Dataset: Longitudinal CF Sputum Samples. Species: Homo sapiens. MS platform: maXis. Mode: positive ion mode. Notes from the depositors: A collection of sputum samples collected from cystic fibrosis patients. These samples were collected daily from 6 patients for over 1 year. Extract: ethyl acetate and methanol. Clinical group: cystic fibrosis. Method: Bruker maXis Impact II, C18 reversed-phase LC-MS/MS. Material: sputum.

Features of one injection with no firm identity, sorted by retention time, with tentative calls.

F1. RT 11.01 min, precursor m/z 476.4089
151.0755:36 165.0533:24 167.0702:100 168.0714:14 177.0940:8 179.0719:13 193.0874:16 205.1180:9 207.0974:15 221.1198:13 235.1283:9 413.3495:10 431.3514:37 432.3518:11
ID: Tentative composition C30H54NO3+. A better scan would help confirm this. Estimated probability 0.87.
Assigned peaks: 431.3514 = C28H47O3+; 193.0874 = C11H13O3+; 167.0702 = C9H11O3+; 151.0755 = C9H11O2+

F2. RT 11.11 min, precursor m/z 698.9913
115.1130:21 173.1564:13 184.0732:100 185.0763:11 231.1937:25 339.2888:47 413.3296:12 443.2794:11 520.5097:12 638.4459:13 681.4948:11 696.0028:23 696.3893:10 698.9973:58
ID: By mass alone: 115.1130 C7H15O+. No confident formula. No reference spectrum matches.

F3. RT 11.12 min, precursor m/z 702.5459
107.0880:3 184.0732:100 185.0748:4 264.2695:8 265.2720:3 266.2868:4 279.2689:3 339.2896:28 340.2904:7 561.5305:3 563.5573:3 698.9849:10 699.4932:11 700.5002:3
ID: Tentative composition C39H77NO7P+. A better scan would help confirm this. Estimated probability 0.78.
Assigned peaks: 339.2896 = C21H39O3+; 264.2695 = C18H34N+

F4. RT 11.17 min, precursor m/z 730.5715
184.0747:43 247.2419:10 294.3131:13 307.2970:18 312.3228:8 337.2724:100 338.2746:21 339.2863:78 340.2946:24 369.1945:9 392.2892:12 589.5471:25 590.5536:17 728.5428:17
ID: Tentative composition C41H81NO7P+. Class: Glycerophospholipids. Estimated probability 0.83.
Assigned peaks: 590.5536 = C38H72NO3+; 337.2724 = C21H37O3+; 247.2419 = C18H31+

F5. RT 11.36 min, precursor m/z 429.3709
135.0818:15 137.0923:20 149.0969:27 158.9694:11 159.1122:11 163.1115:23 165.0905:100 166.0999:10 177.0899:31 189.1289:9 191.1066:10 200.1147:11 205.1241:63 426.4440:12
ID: Ion formula C29H49O2+; adduct and structure open. A better scan would help confirm this.

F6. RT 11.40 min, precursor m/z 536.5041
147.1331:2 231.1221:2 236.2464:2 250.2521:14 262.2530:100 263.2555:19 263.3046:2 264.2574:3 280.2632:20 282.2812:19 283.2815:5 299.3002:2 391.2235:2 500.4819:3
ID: A weak lead: Cer 34:2;O2, C34H65NO3, [M+H]+. Estimated probability 0.52.
Assigned peaks: 282.2812 = C18H36NO+; 280.2632 = C18H34NO+; 262.2530 = C18H32N+; 250.2521 = C17H32N+

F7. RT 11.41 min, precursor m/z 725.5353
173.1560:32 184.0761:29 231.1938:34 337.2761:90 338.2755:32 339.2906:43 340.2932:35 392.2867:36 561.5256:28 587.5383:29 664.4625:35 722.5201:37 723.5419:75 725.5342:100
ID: No confident formula. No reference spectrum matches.

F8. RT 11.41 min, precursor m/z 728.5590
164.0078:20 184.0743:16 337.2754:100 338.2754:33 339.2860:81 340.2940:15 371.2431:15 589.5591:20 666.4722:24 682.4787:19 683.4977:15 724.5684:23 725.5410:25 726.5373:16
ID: Tentative composition C41H79NO7P+.
